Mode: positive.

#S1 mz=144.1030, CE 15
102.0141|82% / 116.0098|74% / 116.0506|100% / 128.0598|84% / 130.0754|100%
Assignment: Tentative composition C7H14NO2+. This scan alone may not settle the call. Some main peaks are unassigned, so the spectrum may be mixed. The spectrum may be mixed. Elutes at 5.2 min.

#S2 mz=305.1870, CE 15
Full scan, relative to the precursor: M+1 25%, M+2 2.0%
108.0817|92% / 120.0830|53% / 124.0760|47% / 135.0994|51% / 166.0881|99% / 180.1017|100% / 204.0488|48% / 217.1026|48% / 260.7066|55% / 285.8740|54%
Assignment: Low-mass fragments fit 108.0817 C7H10N+. Elutes at 5.3 min.

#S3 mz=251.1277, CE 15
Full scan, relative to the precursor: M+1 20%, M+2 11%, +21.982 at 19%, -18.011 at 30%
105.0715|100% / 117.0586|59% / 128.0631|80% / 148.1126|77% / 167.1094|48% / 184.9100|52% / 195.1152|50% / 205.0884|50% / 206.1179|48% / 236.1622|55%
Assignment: Tentative composition C14H19O4+. Some main peaks are unassigned, so the spectrum may be mixed. Elutes at 6.1 min.

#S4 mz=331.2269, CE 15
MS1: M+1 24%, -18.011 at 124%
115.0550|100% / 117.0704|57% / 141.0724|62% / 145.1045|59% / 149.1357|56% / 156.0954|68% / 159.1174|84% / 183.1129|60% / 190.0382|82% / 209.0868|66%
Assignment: Peaks explained: 159.1174 C12H15+, 117.0704 C9H9+, 115.0550 C9H7+. Tentative composition C21H31O3+. Some main peaks are unassigned, so the spectrum may be mixed. Elutes at 6.2 min.

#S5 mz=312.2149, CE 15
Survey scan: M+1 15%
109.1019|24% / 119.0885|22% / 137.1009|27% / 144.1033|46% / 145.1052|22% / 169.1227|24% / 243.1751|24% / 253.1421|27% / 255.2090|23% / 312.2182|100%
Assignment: Tentative composition C17H30NO4+. This scan alone may not settle the call. Some main peaks are unassigned, so the spectrum may be mixed. Elutes at 6.4 min.

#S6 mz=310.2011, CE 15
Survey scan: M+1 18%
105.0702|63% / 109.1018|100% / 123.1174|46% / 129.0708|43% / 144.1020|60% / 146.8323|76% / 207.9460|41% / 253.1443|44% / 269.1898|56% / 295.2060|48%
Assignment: Tentative composition C17H28NO4+. Some main peaks are unassigned, so the spectrum may be mixed. Elutes at 6.4 min.

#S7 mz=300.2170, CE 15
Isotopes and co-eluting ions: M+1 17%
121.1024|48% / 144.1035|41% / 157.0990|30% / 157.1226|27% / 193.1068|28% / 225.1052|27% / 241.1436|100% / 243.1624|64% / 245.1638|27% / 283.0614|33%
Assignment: Tentative composition C16H30NO4+. This scan alone may not settle the call. Some main peaks are unassigned, so the spectrum may be mixed. Elutes at 6.4 min.

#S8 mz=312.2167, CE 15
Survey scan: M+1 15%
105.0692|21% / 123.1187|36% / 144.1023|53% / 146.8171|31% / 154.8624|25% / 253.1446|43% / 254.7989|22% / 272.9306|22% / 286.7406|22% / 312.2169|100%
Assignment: Peaks explained: 253.1446 C14H21O4+, 144.1023 C7H14NO2+, 105.0692 C8H9+. Tentative composition C17H30NO4+. Some main peaks are unassigned, so the spectrum may be mixed. Elutes at 6.6 min.

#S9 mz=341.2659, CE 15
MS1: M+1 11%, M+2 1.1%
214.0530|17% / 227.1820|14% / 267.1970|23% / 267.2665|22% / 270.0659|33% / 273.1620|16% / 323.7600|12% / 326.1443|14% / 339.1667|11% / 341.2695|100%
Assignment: Neutral losses: C2H2O3 to 267.2665. Elutes at 9.5 min.

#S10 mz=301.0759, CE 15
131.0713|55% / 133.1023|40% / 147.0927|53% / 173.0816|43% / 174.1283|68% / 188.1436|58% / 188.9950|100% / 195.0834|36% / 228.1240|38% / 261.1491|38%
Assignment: Tentative composition C18H15NaOP+. This ion alone may not settle the call. Some main peaks are unassigned, so the spectrum may be mixed. The spectrum may be mixed. Elutes at 9.6 min.

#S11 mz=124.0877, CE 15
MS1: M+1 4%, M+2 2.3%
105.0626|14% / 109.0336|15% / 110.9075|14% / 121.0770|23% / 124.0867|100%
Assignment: Tentative composition C6H10N3+. This scan alone may not settle the call. Elutes at 9.7 min.

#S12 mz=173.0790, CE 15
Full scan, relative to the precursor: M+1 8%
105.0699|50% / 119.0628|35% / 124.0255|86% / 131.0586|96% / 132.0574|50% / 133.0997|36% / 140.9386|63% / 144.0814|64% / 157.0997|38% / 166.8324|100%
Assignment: Unknown. Elutes at 9.7 min.

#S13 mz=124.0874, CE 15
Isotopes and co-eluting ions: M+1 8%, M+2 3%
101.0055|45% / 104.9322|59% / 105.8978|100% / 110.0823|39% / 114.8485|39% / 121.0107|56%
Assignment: Ion formula C6H10N3+; adduct and structure open. This scan alone may not settle the call. Some main peaks are unassigned, so the spectrum may be mixed. Elutes at 9.9 min.

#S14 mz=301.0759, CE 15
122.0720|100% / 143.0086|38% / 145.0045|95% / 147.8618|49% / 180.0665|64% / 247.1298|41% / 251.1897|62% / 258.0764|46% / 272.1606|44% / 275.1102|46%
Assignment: Tentative composition C18H15NaOP+. This ion alone may not settle the call. Some main peaks are unassigned, so the spectrum may be mixed. The spectrum may be mixed. Elutes at 10.2 min.

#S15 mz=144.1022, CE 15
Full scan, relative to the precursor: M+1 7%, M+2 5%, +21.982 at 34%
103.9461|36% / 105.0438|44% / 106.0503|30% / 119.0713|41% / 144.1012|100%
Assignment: Tentative composition C7H14NO2+. Some main peaks are unassigned, so the spectrum may be mixed. Elutes at 10.3 min.

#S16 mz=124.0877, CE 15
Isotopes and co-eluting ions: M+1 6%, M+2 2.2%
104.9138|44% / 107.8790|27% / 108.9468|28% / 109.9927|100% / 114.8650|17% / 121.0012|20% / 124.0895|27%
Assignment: Ion formula C6H10N3+; adduct and structure open. This scan alone may not settle the call. Some main peaks are unassigned, so the spectrum may be mixed. Elutes at 11.2 min.

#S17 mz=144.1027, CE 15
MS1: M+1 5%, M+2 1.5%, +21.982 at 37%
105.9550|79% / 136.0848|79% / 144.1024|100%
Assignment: Tentative composition C7H14NO2+. This scan alone may not settle the call. Elutes at 11.2 min.

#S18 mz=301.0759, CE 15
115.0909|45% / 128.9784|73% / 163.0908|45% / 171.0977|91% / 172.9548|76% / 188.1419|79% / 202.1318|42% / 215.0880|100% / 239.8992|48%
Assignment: Ion formula C18H15NaOP+; adduct and structure open. This ion alone may not settle the call. Some main peaks are unassigned, so the spectrum may be mixed. The spectrum may be mixed. Elutes at 11.3 min.

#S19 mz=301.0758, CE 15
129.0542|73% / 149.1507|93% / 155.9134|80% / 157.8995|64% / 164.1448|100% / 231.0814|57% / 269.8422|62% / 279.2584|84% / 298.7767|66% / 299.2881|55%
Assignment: Ion formula C18H15NaOP+; adduct and structure open. This ion alone may not settle the call. Some main peaks are unassigned, so the spectrum may be mixed. The spectrum may be mixed. Elutes at 11.7 min.

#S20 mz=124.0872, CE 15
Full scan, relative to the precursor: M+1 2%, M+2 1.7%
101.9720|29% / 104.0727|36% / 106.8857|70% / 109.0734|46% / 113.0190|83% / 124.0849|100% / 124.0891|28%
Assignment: Ion formula C6H10N3+; adduct and structure open. This scan alone may not settle the call. Some main peaks are unassigned, so the spectrum may be mixed. Elutes at 11.8 min.

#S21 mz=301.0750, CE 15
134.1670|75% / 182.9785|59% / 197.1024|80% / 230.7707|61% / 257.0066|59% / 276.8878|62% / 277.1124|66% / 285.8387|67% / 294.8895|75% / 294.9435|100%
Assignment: Ion formula C18H15NaOP+; adduct and structure open. This ion alone may not settle the call. Some main peaks are unassigned, so the spectrum may be mixed. The spectrum may be mixed. Elutes at 12.3 min.

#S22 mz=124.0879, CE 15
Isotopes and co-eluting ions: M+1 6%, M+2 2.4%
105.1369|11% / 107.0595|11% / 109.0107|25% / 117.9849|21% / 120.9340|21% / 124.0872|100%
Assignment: Tentative composition C6H10N3+. This scan alone may not settle the call. Elutes at 12.4 min.

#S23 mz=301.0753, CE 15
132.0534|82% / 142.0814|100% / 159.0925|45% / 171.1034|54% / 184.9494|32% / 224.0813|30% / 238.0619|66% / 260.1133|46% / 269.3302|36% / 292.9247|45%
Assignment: Tentative composition C18H15NaOP+. This ion alone may not settle the call. Some main peaks are unassigned, so the spectrum may be mixed. The spectrum may be mixed. Elutes at 12.6 min.

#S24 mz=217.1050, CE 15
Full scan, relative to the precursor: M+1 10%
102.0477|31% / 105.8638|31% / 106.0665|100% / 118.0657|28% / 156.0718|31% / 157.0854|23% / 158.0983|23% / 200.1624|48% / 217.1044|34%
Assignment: Neutral losses: C2H4O2 to 157.0854. Low-mass fragments fit 118.0657 C8H8N+. Elutes at 12.7 min.

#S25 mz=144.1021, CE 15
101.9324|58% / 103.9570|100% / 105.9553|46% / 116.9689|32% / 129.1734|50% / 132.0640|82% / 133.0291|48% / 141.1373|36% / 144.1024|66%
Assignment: Tentative composition C7H14NO2+. Some main peaks are unassigned, so the spectrum may be mixed. The spectrum may be mixed. Elutes at 12.8 min.

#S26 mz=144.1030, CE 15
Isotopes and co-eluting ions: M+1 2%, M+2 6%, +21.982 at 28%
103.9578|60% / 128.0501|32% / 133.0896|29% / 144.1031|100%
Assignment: Tentative composition C7H14NO2+. This scan alone may not settle the call. Elutes at 13.1 min.

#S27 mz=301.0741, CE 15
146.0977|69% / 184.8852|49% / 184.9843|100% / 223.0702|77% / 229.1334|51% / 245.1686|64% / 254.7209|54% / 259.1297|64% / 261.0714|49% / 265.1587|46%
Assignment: Ion formula C18H15NaOP+; adduct and structure open. This ion alone may not settle the call. Some main peaks are unassigned, so the spectrum may be mixed. The spectrum may be mixed. Elutes at 13.2 min.

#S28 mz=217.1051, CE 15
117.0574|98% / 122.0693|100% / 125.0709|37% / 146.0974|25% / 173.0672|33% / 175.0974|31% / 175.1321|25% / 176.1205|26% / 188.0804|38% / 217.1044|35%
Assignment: No confident match or formula. The spectrum may be mixed. Elutes at 13.3 min.

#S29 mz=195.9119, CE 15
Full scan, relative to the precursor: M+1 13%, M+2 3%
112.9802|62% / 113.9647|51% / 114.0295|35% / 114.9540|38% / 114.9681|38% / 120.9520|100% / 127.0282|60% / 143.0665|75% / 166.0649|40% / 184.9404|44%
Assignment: Reads as inorganic or metal-containing ion. This scan alone may not settle the call. Confidence 0.78. Elutes at 13.6 min.

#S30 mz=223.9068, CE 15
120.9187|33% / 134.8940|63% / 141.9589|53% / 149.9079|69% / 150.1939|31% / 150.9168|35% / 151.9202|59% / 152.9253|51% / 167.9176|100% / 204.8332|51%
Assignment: Reads as inorganic or metal-containing ion. This scan alone may not settle the call. Confidence 0.78. The spectrum may be mixed. Elutes at 13.9 min.

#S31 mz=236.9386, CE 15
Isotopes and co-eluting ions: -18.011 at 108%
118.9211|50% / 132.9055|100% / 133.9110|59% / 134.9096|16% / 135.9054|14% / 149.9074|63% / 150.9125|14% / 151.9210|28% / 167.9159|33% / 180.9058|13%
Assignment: Reads as inorganic or metal-containing ion. Confidence 0.80. Elutes at 14.0 min.

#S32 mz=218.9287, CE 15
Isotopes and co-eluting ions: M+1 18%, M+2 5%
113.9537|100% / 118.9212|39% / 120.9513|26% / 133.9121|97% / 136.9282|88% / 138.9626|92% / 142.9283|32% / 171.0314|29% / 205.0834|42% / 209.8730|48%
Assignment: Neutral losses: HPO3 to 138.9626, H3PO4 to 120.9513. Elutes at 14.1 min.

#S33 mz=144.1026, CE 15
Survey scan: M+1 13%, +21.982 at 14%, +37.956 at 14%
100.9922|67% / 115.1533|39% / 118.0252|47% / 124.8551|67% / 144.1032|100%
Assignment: Tentative composition C7H14NO2+. Some main peaks are unassigned, so the spectrum may be mixed. Elutes at 14.1 min.

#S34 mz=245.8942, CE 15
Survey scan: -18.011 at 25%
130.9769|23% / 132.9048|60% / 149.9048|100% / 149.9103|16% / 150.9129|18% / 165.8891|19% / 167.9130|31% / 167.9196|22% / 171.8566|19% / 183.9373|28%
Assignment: Reads as inorganic or metal-containing ion. Confidence 0.80. Elutes at 14.2 min.

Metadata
Instrument: Waters SYNAPT G2-S
